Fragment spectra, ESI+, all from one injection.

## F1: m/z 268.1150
86.060 (4), 87.044 (50, C4H7O2+), 90.977 (35), 101.060 (61, C5H9O2+), 158.964 (11), 172.097 (63, C8H14NO3+ (C3H5NaO2 lost)), 186.112 (100, C9H16NO3+ (C2H3NaO2 lost)), 194.078 (3), 208.094 (3), 268.115 (30, precursor)
-> Ion C11H19NNaO5+, likely [M+Na]+ of C11H19NO5; structure open. This ion alone may not settle the call. Confidence 0.74. It comes off at 385 s.

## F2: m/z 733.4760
81.070 (16, C6H9+), 91.054 (3), 93.070 (3), 95.085 (14, C7H11+), 109.100 (2), 119.085 (3), 134.982 (78, CH5NaO4P+), 161.134 (2), 453.238 (4), 599.502 (15), 621.486 (100), 733.475 (27, precursor)
-> Best ion formula, uncertain: C40H71NaO8P+. Confidence 0.76. It comes off at 386 s.

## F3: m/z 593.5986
309.326 (34, C20H41N2+), 310.310 (100, C20H40NO+), 327.337 (21, C20H43N2O+), 593.596 (11, precursor)
-> Likely CCCCCCCCCCCCCCCCCC(=O)NCCNC(=O)CCCCCCCCCCCCCCCCC or a close isomer (C38H76N2O2, [M+H]+). Confidence 0.75. It comes off at 387 s.
Chance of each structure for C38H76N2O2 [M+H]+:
  CCCCCCCCCCCCCCCCCC(=O)NCCNC(=O)CCCCCCCCCCCCCCCCC 0.75
  not listed 0.25

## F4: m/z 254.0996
86.060 (2), 87.044 (57, C4H7O2+), 101.060 (2), 172.097 (100, C8H14NO3+ (C2H3NaO2 lost)), 186.112 (4, C9H16NO3+ (CHNaO2 lost)), 194.079 (6, C8H13NNaO3+ (C2H4O2 lost)), 254.099 (14, precursor)
-> Tentatively 2-[acetyl(2-acetyloxyethyl)amino]ethyl acetate, CC(=O)OCCN(CCOC(C)=O)C(C)=O (C10H17NO5, [M+Na]+). Confidence 0.65. It comes off at 387 s.
Chance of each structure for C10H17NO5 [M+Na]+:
  2-[acetyl(2-acetyloxyethyl)amino]ethyl acetate, CC(=O)OCCN(CCOC(C)=O)C(C)=O 0.65
  not listed 0.35

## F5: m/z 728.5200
79.054 (5, C6H7+), 81.070 (29, C6H9+), 83.086 (4, C6H11+), 91.054 (4, C7H7+), 93.070 (10, C7H9+), 95.086 (22, C7H11+), 97.101 (3), 105.070 (3), 107.085 (6, C8H11+), 109.101 (10, C8H13+), 119.086 (4), 121.101 (6, C9H13+), 123.117 (6, C9H15+), 133.101 (5, C10H13+), 135.117 (5, C10H15+), 147.117 (3), 149.133 (4), 161.132 (3), 163.148 (3), 169.026 (7, C4H10O5P+), 263.236 (7, C18H31O+), 337.274 (3), 447.345 (2), 599.503 (100, C39H67O4+)
-> Likely CCCCCC=CCC=CCCCCCCCC(=O)OCC(COP(=O)(O)OC)OC(=O)CCCCCCCC=CCC=CCCCCC or a close isomer (C40H71O8P, [M+NH4]+). Confidence 0.74. It comes off at 389 s.
Chance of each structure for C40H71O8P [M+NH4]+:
  CCCCCC=CCC=CCCCCCCCC(=O)OCC(COP(=O)(O)OC)OC(=O)CCCCCCCC=CCC=CCCCCC 0.74
  CCC=CCC=CCC=CCCCCCCCCCC(=O)OC(COC(=O)CCCCCCCC=CCCCCCC)COP(=O)(O)OC 0.03
  not listed 0.23

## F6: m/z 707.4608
79.055 (3), 81.070 (6, C6H9+), 83.086 (3), 85.101 (3), 93.070 (5, C7H9+), 95.085 (12, C7H11+), 107.085 (4), 109.101 (5, C8H13+), 121.102 (4), 134.982 (95, CH5NaO4P+), 417.854 (4), 445.540 (4), 451.221 (3), 573.490 (23, C37H65O4+), 581.331 (4), 595.470 (100), 707.462 (36, precursor)
-> Ion C38H69NaO8P+, likely [M+Na]+ of C38H69O8P; structure open. Confidence 0.94. It comes off at 390 s.
Chance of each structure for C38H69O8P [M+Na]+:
  CCC=CCC=CCC=CCCCCCCCC(=O)OC(COC(=O)CCCCCCCCCCCCCCC)COP(=O)(O)OC 0.30
  CCC=CCC=CCC=CCCCCCCCC(=O)OCC(COP(=O)(O)OC)OC(=O)CCCCCCCCCCCCCCC (in silico) 0.04
  CCCCC=CCC=CCCCCCCCC(=O)OC(COC(=O)CCCCCCCC=CCCCCCCC)COP(=O)(O)OC 0.03
  not listed 0.63

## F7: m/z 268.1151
87.044 (42, C4H7O2+), 90.977 (15), 98.984 (2), 101.060 (50, C5H9O2+), 158.965 (2), 172.097 (62, C8H14NO3+ (C3H5NaO2 lost)), 186.112 (100, C9H16NO3+ (C2H3NaO2 lost)), 208.094 (3), 268.115 (25, precursor)
-> Ion C11H19NNaO5+, likely [M+Na]+ of C11H19NO5; structure open. This ion alone may not settle the call. Confidence 0.74. It comes off at 391 s.

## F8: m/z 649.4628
115.087 (40), 138.826 (2), 167.070 (4, C9H11O3+), 195.066 (4, C10H11O4+), 213.076 (23, C10H13O5+), 312.105 (2), 336.408 (2), 349.285 (4), 365.193 (2, C18H30NaO6+), 477.317 (8, C26H46NaO6+), 537.341 (13, C28H50NaO8+), 589.444 (4, C34H62NaO6+ (C2H4O2 lost)), 649.464 (100, precursor)
-> Ion C36H66NaO8+, likely [M+Na]+ of C36H66O8; structure open. This scan alone may not settle the call. Confidence 0.85. It comes off at 392 s.

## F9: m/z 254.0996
86.060 (2), 87.044 (57, C4H7O2+), 172.097 (100, C8H14NO3+ (C2H3NaO2 lost)), 186.113 (3), 194.079 (6, C8H13NNaO3+ (C2H4O2 lost)), 254.100 (11, precursor)
-> Tentatively 2-[acetyl(2-acetyloxyethyl)amino]ethyl acetate, CC(=O)OCCN(CCOC(C)=O)C(C)=O (C10H17NO5, [M+Na]+). Likely class: Carboxylic acids and derivatives. Confidence 0.65. It comes off at 393 s.
Chance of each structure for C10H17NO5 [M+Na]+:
  2-[acetyl(2-acetyloxyethyl)amino]ethyl acetate, CC(=O)OCCN(CCOC(C)=O)C(C)=O 0.65
  not listed 0.35

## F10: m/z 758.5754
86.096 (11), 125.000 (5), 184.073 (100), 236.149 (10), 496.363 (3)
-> Fragments with one fitting formula: 86.096 C5H12N+. Tentative formulas, best first: C40H81NNaO10+ (95% of fragment height). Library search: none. It comes off at 395 s.

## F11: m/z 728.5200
79.054 (6, C6H7+), 81.070 (27, C6H9+), 83.086 (5, C6H11+), 91.054 (5, C7H7+), 93.070 (9, C7H9+), 95.085 (27, C7H11+), 97.101 (2), 105.070 (4, C8H9+), 107.085 (7, C8H11+), 109.101 (12, C8H13+), 119.086 (3), 121.101 (8, C9H13+), 123.117 (7, C9H15+), 133.101 (5, C10H13+), 135.117 (5, C10H15+), 137.133 (2), 147.117 (2), 149.133 (4), 161.132 (2), 163.148 (4), 169.026 (7, C4H10O5P+), 175.149 (2), 245.226 (2), 263.237 (6, C18H31O+), 337.272 (4, C21H37O3+), 447.347 (4, C28H47O4+), 599.503 (100, C39H67O4+)
-> Likely CCCCCC=CCC=CCCCCCCCC(=O)OCC(COP(=O)(O)OC)OC(=O)CCCCCCCC=CCC=CCCCCC or a close isomer (C40H71O8P, [M+NH4]+). Likely class: Glycerophospholipids. Confidence 0.74. It comes off at 395 s.
Chance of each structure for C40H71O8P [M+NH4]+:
  CCCCCC=CCC=CCCCCCCCC(=O)OCC(COP(=O)(O)OC)OC(=O)CCCCCCCC=CCC=CCCCCC 0.74
  CCC=CCC=CCC=CCCCCCCCCCC(=O)OC(COC(=O)CCCCCCCC=CCCCCCC)COP(=O)(O)OC 0.03
  not listed 0.23

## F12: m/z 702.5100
79.054 (8, C6H7+), 81.070 (15, C6H9+), 83.086 (3), 85.101 (6, C6H13+), 91.054 (2), 93.070 (10, C7H9+), 95.085 (16, C7H11+), 97.101 (3), 105.070 (2), 107.085 (7, C8H11+), 109.101 (7, C8H13+), 113.000 (3), 119.085 (2), 121.101 (8, C9H13+), 123.117 (3), 133.102 (2), 135.117 (5, C10H15+), 169.026 (6, C4H10O5P+), 226.953 (3), 239.238 (2), 261.221 (3), 573.488 (100, C37H65O4+)
-> [M+NH4]+ of C38H69O8P; a weak lead is CCC=CCC=CCC=CCCCCCCCC(=O)OC(COC(=O)CCCCCCCCCCCCCCC)COP(=O)(O)OC or something close to it. Confidence 0.61. It comes off at 397 s.
Chance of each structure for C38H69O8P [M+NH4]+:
  CCC=CCC=CCC=CCCCCCCCC(=O)OC(COC(=O)CCCCCCCCCCCCCCC)COP(=O)(O)OC 0.61
  CCC=CCC=CCC=CCCCCCCCC(=O)OCC(COP(=O)(O)OC)OC(=O)CCCCCCCCCCCCCCC (in silico) 0.04
  not listed 0.35

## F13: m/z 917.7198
81.070 (9, C6H9+), 217.204 (6), 245.802 (7), 272.195 (5), 319.224 (23, C18H32NaO3+), 327.278 (6), 334.754 (6), 637.479 (11), 917.719 (100, precursor)
-> Best ion formula, uncertain: C57H98NaO7+. It comes off at 397 s.

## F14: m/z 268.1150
87.044 (41, C4H7O2+), 90.977 (34), 101.060 (53, C5H9O2+), 158.964 (9), 172.097 (61, C8H14NO3+ (C3H5NaO2 lost)), 186.112 (100, C9H16NO3+ (C2H3NaO2 lost)), 194.079 (2), 208.094 (3), 268.116 (20, precursor)
-> Best ion formula, uncertain: C11H19NNaO5+. This ion alone may not settle the call. Confidence 0.67. It comes off at 397 s.

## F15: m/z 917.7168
79.919 (6), 81.070 (9, C6H9+), 85.080 (6), 95.086 (8, C7H11+), 230.785 (8), 319.224 (21, C18H32NaO3+), 466.510 (7), 592.419 (7), 637.484 (13, C41H65O5+), 740.815 (7), 917.721 (100, precursor)
-> Best ion formula, uncertain: C57H98NaO7+. It comes off at 398 s.

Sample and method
Mass spectrometer: Q-Exactive
Study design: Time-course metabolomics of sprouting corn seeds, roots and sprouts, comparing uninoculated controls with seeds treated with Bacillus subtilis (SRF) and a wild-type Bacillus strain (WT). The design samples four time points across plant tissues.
Sample: run type: blank
Title: Corn Time Laps II
Tags: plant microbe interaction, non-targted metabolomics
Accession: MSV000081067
